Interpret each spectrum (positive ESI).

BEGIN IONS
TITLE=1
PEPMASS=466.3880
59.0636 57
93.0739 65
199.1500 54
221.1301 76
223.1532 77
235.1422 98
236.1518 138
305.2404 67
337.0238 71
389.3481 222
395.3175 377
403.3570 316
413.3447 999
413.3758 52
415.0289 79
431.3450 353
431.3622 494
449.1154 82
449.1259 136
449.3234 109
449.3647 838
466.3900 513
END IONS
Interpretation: Tentative composition C28H52NO4+. The call may need more than this one scan. Estimated probability 0.58. Elutes at 1.7 min.
Peak formulas, by exact mass: 466.3900 = C28H52NO4+ (precursor) | 449.3647 = C28H49O4+ loss of NH3 | 413.3447 = C28H45O2+ loss of 2 H2O + NH3 | 403.3570 = C27H47O2+ loss of CH5NO2 | 395.3175 = C24H43O4+ loss of C4H9N | 199.1500 = C15H19+

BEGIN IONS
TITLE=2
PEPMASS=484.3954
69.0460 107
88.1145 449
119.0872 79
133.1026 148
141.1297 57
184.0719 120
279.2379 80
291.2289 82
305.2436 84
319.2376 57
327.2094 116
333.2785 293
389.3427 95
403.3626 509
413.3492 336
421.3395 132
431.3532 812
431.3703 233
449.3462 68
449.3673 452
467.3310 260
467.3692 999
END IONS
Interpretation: Precursor loses NH3 to 467.3692. Fragments with one fitting formula: 133.1026 C10H13+, 69.0460 C3H5N2+. Formula candidates: C24H50N7O3+ 0.09. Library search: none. Elutes at 1.1 min.

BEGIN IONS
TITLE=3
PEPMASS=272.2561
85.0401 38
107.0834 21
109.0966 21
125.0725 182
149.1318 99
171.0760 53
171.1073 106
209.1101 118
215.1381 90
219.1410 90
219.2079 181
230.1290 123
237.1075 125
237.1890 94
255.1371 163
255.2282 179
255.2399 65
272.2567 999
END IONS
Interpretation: Formula: undetermined. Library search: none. Elutes at 1.6 min.

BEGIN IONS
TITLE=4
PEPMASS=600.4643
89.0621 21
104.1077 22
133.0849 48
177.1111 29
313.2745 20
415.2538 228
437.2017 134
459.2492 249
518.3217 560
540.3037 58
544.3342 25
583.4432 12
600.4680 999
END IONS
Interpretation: Ion formula C30H66NO10+; adduct and structure open. Elutes at 1.5 min.

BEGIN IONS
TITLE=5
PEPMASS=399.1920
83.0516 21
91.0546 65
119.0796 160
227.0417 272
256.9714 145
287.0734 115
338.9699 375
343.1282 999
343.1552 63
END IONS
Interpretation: Precursor loses C4H8 to 343.1282. Fragments with one fitting formula: 91.0546 C7H7+. Formula: undetermined. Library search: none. Elutes at 0.9 min.

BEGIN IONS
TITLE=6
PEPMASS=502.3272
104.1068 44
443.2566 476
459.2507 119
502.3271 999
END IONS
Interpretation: Likely the lipid LPC O-16:1 (C24H50NO6P, [M+Na]+). Estimated probability 0.83. Elutes at 1.9 min.
Peak formulas, by exact mass: 502.3271 = C24H50NNaO6P+ (precursor) | 443.2566 = C21H41NaO6P+ loss of C3H9N | 104.1068 = C5H14NO+

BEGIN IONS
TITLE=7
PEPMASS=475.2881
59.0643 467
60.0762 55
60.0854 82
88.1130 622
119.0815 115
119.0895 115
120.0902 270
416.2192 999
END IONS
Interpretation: Fragments with one fitting formula: 119.0815 C4H11N2O2+, 88.1130 C5H14N+. Formula: undetermined. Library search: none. Elutes at 0.5 min.

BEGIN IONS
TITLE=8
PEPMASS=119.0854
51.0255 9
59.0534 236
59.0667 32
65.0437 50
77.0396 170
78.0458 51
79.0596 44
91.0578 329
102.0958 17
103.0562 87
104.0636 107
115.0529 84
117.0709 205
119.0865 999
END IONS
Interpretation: Tentative composition C9H11+. The call may need more than this one scan. Elutes at 0.7 min.

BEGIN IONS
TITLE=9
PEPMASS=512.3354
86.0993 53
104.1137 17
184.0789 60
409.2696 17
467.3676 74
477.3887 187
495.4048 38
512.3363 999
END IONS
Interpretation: Tentative composition C24H51NO8P+. Elutes at 1.2 min.

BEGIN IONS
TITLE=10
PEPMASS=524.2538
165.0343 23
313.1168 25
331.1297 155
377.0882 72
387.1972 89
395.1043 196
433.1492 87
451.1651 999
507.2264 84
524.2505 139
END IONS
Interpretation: Formula: undetermined. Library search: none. Elutes at 0.8 min.

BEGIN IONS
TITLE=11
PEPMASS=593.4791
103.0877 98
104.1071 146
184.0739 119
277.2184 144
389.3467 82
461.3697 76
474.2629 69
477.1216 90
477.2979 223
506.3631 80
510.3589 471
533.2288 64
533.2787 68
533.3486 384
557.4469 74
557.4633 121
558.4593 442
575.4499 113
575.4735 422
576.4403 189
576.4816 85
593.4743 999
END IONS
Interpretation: Tentative composition C36H65O6+. Elutes at 1.9 min.

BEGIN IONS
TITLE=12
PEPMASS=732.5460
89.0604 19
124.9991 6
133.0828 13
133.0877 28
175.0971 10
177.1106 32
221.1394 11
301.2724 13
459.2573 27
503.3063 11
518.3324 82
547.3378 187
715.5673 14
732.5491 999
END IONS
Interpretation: Tentative composition C36H78NO13+. The call may need more than this one scan. Estimated probability 0.59. Elutes at 1.5 min.
Peak formulas, by exact mass: 732.5491 = C36H78NO13+ (precursor) | 547.3378 = C24H51O13+ loss of C12H27N | 503.3063 = C22H47O12+ | 301.2724 = C18H37O3+ | 221.1394 = C10H21O5+ | 175.0971 = C8H15O4+ | 89.0604 = C4H9O2+
Ranked candidates for C36H74O13 [M+NH4]+: CCCCCCCCCCCCOCCOCCOCCOCCOCCOCCOCCOCCOCCOCCOCCOCCO 25% | none of these 75%

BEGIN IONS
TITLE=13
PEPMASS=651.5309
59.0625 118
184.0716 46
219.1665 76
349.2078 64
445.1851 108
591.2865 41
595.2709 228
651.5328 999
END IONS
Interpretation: Ion formula C38H71N2O6+; adduct and structure open. This ion alone may not settle the call. Elutes at 1.9 min.

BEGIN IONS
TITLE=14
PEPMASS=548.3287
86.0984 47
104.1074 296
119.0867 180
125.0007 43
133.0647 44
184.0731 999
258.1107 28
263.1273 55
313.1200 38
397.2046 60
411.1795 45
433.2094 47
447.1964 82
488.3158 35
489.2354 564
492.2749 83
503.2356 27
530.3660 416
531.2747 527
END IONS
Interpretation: Fragments with one fitting formula: 119.0867 C9H11+, 104.1074 C5H14NO+. Possible markers: 104.1074 (choline). Formula: undetermined. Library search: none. Elutes at 1.9 min.

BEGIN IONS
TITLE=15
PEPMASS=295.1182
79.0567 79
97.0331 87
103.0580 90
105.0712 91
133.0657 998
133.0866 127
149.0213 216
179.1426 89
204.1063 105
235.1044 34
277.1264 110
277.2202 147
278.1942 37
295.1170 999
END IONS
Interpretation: Ion formula C15H19O6+; adduct and structure open. This scan alone may not settle the call. Estimated probability 0.96. Elutes at 0.6 min.
Peak formulas, by exact mass: 295.1170 = C15H19O6+ (precursor) | 179.1426 = C12H19O+ loss of C3O5 | 133.0866 = C6H13O3+ loss of C9H6O3 | 133.0657 = C9H9O+ loss of C6H10O5 | 105.0712 = C8H9+ loss of C7H10O6

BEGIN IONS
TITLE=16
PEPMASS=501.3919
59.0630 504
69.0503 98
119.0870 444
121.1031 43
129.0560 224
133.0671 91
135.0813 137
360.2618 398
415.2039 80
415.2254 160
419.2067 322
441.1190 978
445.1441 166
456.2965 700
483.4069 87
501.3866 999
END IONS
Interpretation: Fragments with one fitting formula: 135.0813 C9H11O+, 119.0870 C9H11+. Formula: undetermined. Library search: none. Elutes at 1.0 min.

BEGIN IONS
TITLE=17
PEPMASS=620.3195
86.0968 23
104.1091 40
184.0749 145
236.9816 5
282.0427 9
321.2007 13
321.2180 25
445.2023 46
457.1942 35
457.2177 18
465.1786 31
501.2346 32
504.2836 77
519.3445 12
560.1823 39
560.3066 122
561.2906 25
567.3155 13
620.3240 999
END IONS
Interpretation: Fragments with one fitting formula: 86.0968 C5H12N+. Formula candidates: C29H51NO11P+ 0.20. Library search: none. Elutes at 1.8 min.

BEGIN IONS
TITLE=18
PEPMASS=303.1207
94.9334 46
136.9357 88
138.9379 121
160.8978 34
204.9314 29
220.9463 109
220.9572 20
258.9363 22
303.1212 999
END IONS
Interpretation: Ion formula C15H20NaO5+; adduct and structure open. This ion alone may not settle the call. Elutes at 0.5 min.

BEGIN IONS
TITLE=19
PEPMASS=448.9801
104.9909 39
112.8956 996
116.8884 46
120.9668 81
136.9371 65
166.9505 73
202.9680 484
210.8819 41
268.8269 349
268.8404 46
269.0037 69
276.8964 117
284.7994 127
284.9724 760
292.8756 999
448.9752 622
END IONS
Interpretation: Reads as inorganic or metal-containing ion. Estimated probability 0.80. Elutes at 0.4 min.

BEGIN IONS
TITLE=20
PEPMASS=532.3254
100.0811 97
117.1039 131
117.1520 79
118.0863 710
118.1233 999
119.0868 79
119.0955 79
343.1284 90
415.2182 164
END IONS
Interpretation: Fragments with one fitting formula: 118.1233 C6H16NO+, 118.0863 C5H12NO2+. Formula candidates: C30H46NO7+ 0.21. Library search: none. Elutes at 0.7 min.

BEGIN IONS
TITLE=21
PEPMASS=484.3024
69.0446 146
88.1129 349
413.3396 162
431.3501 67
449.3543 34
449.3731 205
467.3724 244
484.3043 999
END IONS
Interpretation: Fragments with one fitting formula: 88.1129 C5H14N+, 69.0446 C3H5N2+. Formula: undetermined. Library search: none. Elutes at 0.8 min.

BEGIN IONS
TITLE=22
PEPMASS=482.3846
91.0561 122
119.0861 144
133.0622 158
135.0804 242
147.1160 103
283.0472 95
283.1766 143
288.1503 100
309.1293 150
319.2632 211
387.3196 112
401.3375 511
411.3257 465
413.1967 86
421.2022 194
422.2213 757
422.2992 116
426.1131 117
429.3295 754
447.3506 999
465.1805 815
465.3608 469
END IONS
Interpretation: Tentative composition C28H52NO5+. This scan alone may not settle the call. Elutes at 0.8 min.

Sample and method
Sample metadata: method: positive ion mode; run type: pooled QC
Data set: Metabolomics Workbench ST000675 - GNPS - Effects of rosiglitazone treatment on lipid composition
